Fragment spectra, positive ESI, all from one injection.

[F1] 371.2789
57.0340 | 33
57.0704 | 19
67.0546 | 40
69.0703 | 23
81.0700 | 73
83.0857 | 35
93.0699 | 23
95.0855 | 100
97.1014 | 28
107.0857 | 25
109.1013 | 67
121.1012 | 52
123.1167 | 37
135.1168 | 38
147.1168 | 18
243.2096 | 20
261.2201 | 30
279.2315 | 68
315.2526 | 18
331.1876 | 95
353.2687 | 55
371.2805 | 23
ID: Ion formula C21H39O5+; adduct and structure open. Confidence 0.99. Elutes at 425 s.
Assigned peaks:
  57.0340: C3H5O+
  57.0704: C4H9+
  67.0546: C5H7+
  69.0703: C5H9+
  81.0700: C6H9+
  83.0857: C6H11+
  93.0699: C7H9+
  95.0855: C7H11+
  97.1014: C7H13+
  107.0857: C8H11+
  109.1013: C8H13+
  121.1012: C9H13+
  123.1167: C9H15+
  135.1168: C10H15+
  147.1168: C11H15+
  279.2315: C18H31O2+ loss of C3H8O3
  315.2526: C18H35O4+ loss of C3H4O
  353.2687: C21H37O4+ loss of H2O
  371.2805: precursor

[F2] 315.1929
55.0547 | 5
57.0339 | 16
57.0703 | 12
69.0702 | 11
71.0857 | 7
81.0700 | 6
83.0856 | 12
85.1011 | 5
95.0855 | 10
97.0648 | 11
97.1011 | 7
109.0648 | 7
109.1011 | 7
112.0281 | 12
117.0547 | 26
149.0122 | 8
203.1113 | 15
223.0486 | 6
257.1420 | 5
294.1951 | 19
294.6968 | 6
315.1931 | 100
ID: Tentative composition C18H28NaO3+. Another ion of the same compound would help confirm this. Confidence 0.86. Elutes at 427 s.
Assigned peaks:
  55.0547: C4H7+
  57.0339: C3H5O+
  57.0703: C4H9+
  69.0702: C5H9+
  71.0857: C5H11+
  81.0700: C6H9+
  83.0856: C6H11+
  85.1011: C6H13+
  95.0855: C7H11+
  97.0648: C6H9O+
  97.1011: C7H13+
  109.0648: C7H9O+
  109.1011: C8H13+
  117.0547: C5H9O3+
  315.1931: precursor

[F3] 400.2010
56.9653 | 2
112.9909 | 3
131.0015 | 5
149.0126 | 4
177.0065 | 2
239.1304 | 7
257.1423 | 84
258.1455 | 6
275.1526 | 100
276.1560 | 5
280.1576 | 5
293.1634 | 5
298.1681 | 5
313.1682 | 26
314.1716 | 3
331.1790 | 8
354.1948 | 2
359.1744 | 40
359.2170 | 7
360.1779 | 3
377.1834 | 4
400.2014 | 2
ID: No confident formula. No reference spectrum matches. Elutes at 427 s.

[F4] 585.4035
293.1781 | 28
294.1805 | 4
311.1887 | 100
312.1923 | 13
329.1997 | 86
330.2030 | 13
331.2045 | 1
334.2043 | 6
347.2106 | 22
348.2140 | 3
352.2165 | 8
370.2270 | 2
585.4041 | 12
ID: Tentative formulas, best first: C31H58N2O6P+ 0.18. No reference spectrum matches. Elutes at 425 s.

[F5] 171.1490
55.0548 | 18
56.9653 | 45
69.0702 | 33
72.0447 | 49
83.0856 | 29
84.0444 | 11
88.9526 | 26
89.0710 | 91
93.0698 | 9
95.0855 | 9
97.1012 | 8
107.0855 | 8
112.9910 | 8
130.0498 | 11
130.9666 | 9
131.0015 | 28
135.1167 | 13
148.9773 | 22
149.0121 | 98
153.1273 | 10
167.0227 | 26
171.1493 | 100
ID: Tentative composition C9H19N2O+. Elutes at 427 s.

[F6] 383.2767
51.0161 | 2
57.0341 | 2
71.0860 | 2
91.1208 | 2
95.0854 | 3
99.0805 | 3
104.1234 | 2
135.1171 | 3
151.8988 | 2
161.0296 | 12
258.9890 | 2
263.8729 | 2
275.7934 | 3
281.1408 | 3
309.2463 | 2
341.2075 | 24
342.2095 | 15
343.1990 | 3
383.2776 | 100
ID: By mass alone: 135.1171 C10H15+, 99.0805 C6H11O+, 95.0854 C7H11+, 71.0860 C5H11+, 57.0341 C3H5O+. No confident formula. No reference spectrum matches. Elutes at 426 s.

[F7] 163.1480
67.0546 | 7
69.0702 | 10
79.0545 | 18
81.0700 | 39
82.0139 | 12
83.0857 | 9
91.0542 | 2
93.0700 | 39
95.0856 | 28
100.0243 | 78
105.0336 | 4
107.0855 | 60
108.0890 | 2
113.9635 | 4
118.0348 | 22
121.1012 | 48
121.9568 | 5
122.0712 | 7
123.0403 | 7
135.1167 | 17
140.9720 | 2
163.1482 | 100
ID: Ion formula C12H19+; adduct and structure open. Confidence 0.98. Elutes at 428 s.
Assigned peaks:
  67.0546: C5H7+ loss of C7H12
  69.0702: C5H9+ loss of C7H10
  79.0545: C6H7+ loss of C6H12
  81.0700: C6H9+ loss of C6H10
  83.0857: C6H11+ loss of C6H8
  93.0700: C7H9+ loss of C5H10
  95.0856: C7H11+ loss of C5H8
  107.0855: C8H11+ loss of C4H8
  121.1012: C9H13+ loss of C3H6
  135.1167: C10H15+ loss of C2H4
  163.1482: precursor

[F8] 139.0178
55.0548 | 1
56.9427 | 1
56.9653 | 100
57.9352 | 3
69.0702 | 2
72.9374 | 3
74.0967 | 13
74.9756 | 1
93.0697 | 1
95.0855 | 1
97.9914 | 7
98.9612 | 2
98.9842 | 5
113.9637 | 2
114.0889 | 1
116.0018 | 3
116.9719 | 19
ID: Reads as inorganic or metal-containing ion. Confidence 0.80. Elutes at 428 s.

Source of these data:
Source: Escherichia coli
Instrument: Q Exactive
Preparation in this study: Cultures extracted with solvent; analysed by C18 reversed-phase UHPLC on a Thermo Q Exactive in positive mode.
Method: C18 RP-UHPLC positive, Q Exactive
Dataset: cheese cultures - Jan 2018
Accession: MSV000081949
